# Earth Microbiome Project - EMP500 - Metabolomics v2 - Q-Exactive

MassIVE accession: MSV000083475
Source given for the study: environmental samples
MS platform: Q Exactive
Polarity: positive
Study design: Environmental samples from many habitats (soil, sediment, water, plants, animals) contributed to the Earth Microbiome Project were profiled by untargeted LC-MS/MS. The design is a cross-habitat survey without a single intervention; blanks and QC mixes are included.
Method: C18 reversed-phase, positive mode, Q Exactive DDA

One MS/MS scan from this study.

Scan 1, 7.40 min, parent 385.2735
233.153; 100 = C15H21O2+ / 329.210; 38 = C21H29O3+ / 57.070; 35 = C4H9+ / 385.277; 28 = C25H37O3+ (precursor) / 246.197; 16 = C17H26O+• / 273.112; 14 / 273.148; 12 = C17H21O3+ / 217.085; 8 = C13H13O3+ / 357.278; 7 = C24H37O2+ / 245.153; 7 = C16H21O2+ / 329.175; 7 / 301.214; 6 / 231.175; 6 = C16H23O+ / 245.120; 5 / 123.836; 5 / 169.798; 4
Likely formula C25H36O3 ([M+H]+, ion C25H37O3+). Confidence 0.72.
